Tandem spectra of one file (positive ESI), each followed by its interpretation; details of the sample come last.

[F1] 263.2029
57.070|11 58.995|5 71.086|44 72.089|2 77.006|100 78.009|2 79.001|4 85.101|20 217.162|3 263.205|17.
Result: By mass alone: 85.101 C6H13+, 71.086 C5H11+, 57.070 C4H9+. Candidate ion formulas, none certain: C14H31O2S+, score 0.17. tR 28.2 min.

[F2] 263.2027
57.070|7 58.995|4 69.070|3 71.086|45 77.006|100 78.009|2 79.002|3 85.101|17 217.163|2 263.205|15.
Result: By mass alone: 85.101 C6H13+, 71.086 C5H11+, 57.070 C4H9+. Candidate ion formulas, none certain: C14H31O2S+, score 0.13. tR 28.2 min.

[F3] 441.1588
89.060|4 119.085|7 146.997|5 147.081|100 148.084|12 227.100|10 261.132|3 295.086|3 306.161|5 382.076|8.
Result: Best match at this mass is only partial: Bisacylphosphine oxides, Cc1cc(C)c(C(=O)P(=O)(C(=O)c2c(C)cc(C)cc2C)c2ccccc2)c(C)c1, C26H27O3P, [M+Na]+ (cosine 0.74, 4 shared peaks). tR 28.0 min.

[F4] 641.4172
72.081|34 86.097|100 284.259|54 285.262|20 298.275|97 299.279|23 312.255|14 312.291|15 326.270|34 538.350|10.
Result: By mass alone: 86.097 C5H12N+, 72.081 C4H10N+. Possible markers: 86.097 (leucine or isoleucine immonium). tR 27.9 min.

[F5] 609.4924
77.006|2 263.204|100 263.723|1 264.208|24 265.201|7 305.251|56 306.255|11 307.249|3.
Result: Ion formula probably C34H73O4S2+. This ion alone may not settle the call. Estimated probability 0.51. tR 28.2 min.
Peak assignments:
305.251 C17H37O2S+
263.204 C14H31O2S+

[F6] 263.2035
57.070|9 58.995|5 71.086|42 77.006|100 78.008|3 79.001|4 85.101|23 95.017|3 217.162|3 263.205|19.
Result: By mass alone: 85.101 C6H13+, 71.086 C5H11+, 57.070 C4H9+. Candidate ion formulas, none certain: C14H31O2S+, score 0.37. tR 28.2 min.

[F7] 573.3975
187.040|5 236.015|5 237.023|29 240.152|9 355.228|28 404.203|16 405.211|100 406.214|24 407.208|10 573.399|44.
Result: Ion formula probably C30H62NaO4S2+. Estimated probability 0.63. tR 28.4 min.
Peak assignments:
573.399 precursor
405.211 C18H38NaO4S2+
355.228 C18H36NaO3S+

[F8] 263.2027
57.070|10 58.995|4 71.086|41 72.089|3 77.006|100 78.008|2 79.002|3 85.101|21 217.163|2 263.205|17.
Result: By mass alone: 85.101 C6H13+, 71.086 C5H11+, 57.070 C4H9+. Candidate ion formulas, none certain: C14H31O2S+, score 0.11. tR 28.1 min.

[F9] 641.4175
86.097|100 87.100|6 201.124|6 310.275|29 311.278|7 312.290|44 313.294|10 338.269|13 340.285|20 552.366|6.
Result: By mass alone: 86.097 C5H12N+. Possible markers: 86.097 (leucine or isoleucine immonium). tR 28.8 min.

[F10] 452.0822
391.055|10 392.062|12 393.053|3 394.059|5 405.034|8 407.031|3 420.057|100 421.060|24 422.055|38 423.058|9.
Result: Neutral losses: CH4O to 420.057, C2H4O2 to 392.062. tR 28.4 min.

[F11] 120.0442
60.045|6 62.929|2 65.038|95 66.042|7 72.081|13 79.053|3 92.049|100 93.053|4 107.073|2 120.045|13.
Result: Ion formula probably C7H6NO+. Possibly formed in the source. Estimated probability 0.58. tR 28.5 min.
Peak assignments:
120.045 precursor
92.049 C6H6N+ loss of CO
65.038 C5H5+ loss of C2HNO

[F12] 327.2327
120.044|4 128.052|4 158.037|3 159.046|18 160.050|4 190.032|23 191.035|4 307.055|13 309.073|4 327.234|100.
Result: Ion formula probably C17H36NaO2S+. This ion alone may not settle the call. tR 28.0 min.

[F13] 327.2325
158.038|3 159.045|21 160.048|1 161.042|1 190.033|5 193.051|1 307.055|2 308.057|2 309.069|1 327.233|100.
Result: Ion formula probably C17H36NaO2S+. This ion alone may not settle the call. Estimated probability 0.72. tR 28.0 min.

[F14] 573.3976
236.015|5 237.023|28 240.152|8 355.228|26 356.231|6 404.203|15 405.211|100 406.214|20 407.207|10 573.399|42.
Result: Ion formula probably C30H62NaO4S2+. Estimated probability 0.63. tR 28.4 min.
Peak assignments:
573.399 precursor
405.211 C18H38NaO4S2+
355.228 C18H36NaO3S+
237.023 C6H14NaO4S2+

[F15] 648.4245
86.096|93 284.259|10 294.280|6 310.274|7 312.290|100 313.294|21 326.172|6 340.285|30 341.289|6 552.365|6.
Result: By mass alone: 86.096 C5H12N+. Possible markers: 86.096 (leucine or isoleucine immonium). Candidate ion formulas, none certain: C32H62N3O8S+, score 0.46. tR 28.9 min.

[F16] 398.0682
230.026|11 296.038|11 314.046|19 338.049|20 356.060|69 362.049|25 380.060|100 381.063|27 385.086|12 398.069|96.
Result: Neutral losses: H2O to 380.060, 2 H2O to 362.049, C2H2O to 356.060, C2H4O2 to 338.049. tR 29.1 min.

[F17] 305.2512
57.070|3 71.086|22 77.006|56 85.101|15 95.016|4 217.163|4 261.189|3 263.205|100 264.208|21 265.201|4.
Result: Likely formula C17H36O2S ([M+H]+, ion C17H37O2S+). Estimated probability 0.73. tR 28.0 min.
Peak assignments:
263.205 C14H31O2S+ loss of C3H6
217.163 C12H25OS+ loss of C5H12O
95.016 C2H7O2S+
85.101 C6H13+
77.006 C2H5OS+
71.086 C5H11+
Candidates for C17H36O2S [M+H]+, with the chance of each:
CCCCCCCCCCCCS(=O)CCOC(C)C (in silico) 16%
other 84%

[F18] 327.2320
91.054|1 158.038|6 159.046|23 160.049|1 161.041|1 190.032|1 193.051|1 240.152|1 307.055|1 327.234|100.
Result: Ion formula probably C17H36NaO2S+. This ion alone may not settle the call. Estimated probability 0.72. tR 28.1 min.
Peak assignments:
327.234 precursor
159.046 C5H12NaO2S+

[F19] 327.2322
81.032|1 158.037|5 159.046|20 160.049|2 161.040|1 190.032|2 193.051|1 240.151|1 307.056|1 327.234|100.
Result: Ion formula probably C17H36NaO2S+. This ion alone may not settle the call. Estimated probability 0.72. tR 28.1 min.
Peak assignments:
327.234 precursor
159.046 C5H12NaO2S+

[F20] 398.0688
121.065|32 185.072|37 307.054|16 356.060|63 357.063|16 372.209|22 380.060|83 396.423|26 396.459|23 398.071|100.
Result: Ion formula probably C20H16NO6S+. tR 28.6 min.

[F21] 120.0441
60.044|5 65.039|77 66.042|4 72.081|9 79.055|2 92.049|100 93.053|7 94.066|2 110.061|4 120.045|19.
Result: [M+H-H2O]+ of C7H7NO2; probably 2-Aminobenzoic acid, Nc1ccccc1C(=O)O or a near isomer. Estimated probability 0.75. tR 28.5 min.
Peak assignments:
120.045 precursor
92.049 C6H6N+ loss of CO
65.039 C5H5+ loss of C2HNO
Candidates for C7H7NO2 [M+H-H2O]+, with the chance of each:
2-Aminobenzoic acid, Nc1ccccc1C(=O)O 47%
other 53%

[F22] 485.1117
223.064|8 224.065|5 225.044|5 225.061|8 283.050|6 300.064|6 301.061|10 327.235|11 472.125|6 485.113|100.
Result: Not annotated. tR 28.4 min.

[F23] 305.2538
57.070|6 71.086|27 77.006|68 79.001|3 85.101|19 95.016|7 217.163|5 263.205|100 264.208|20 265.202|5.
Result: By mass alone: 85.101 C6H13+, 71.086 C5H11+, 57.070 C4H9+. tR 28.1 min.

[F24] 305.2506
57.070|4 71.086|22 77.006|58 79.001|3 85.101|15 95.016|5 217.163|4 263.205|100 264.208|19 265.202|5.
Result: Likely formula C17H36O2S ([M+H]+, ion C17H37O2S+). Estimated probability 0.73. tR 28.0 min.
Peak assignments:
263.205 C14H31O2S+ loss of C3H6
217.163 C12H25OS+ loss of C5H12O
95.016 C2H7O2S+
85.101 C6H13+
77.006 C2H5OS+
71.086 C5H11+
Candidates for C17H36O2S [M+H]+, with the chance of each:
CCCCCCCCCCCCS(=O)CCOC(C)C (in silico) 16%
other 84%

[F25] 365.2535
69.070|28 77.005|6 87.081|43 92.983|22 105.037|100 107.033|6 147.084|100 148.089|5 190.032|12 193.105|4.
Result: By mass alone: 87.081 C5H11O+, 69.070 C5H9+. tR 29.1 min.

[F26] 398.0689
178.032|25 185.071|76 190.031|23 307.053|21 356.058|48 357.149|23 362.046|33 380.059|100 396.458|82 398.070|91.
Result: Neutral losses: H2O to 380.059. tR 28.6 min.

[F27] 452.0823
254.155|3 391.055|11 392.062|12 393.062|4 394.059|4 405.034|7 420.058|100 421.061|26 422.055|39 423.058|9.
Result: Neutral losses: CH4O to 420.058, C2H4O2 to 392.062. tR 28.4 min.

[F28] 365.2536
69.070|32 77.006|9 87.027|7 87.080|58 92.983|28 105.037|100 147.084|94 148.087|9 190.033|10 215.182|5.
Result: Candidate ion formulas, none certain: C19H41O2S2+, score 0.59. If right, neutral C19H40O2S2, [M+H]+. Under C19H41O2S2+: peaks explained: 215.182 C13H27S+, 147.084 C7H15OS+, 105.037 C4H9OS+, 92.983 C2H5S2+, 87.080 C5H11O+, 87.027 C4H7S+, 77.006 C2H5OS+, 69.070 C5H9+. tR 29.1 min.

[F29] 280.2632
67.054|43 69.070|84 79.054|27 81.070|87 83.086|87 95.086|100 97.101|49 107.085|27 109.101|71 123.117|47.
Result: Tentatively the lipid FA 18:2 amide (C18H33NO, [M+H]+). Estimated probability 0.65. tR 28.3 min.
Peak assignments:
123.117 C9H15+
109.101 C8H13+
107.085 C8H11+
97.101 C7H13+
95.086 C7H11+
83.086 C6H11+
81.070 C6H9+
79.054 C6H7+
69.070 C5H9+
67.054 C5H7+

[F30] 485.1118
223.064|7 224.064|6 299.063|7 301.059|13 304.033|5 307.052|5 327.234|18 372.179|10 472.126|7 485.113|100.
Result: No annotation. tR 28.4 min.

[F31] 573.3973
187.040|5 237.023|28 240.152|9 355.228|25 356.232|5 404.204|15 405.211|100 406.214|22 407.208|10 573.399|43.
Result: Ion formula probably C30H62NaO4S2+. Estimated probability 0.63. tR 28.5 min.
Peak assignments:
573.399 precursor
405.211 C18H38NaO4S2+
355.228 C18H36NaO3S+
237.023 C6H14NaO4S2+

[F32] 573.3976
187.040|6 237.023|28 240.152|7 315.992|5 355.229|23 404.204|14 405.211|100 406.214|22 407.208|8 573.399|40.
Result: Ion formula probably C30H62NaO4S2+. Estimated probability 0.63. tR 28.4 min.
Peak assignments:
573.399 precursor
405.211 C18H38NaO4S2+
355.229 C18H36NaO3S+

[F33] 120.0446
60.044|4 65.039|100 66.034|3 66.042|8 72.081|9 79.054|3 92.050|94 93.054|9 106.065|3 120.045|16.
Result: [M+H-H2O]+ of C7H7NO2; probably 2-Aminobenzoic acid, Nc1ccccc1C(=O)O or a near isomer. Estimated probability 0.75. tR 28.6 min.
Peak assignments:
120.045 precursor
92.050 C6H6N+ loss of CO
65.039 C5H5+ loss of C2HNO
Candidates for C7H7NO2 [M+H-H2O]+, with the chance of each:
2-Aminobenzoic acid, Nc1ccccc1C(=O)O 47%
other 53%

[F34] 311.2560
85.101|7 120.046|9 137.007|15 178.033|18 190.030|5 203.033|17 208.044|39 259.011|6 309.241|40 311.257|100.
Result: Unassigned. tR 28.0 min.

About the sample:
Organism: Pseudomonas protegens
MS platform: maXis
Preparation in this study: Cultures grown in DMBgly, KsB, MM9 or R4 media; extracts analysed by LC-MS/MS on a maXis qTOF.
Medium: DMBgly
Strain: Pf5
Study: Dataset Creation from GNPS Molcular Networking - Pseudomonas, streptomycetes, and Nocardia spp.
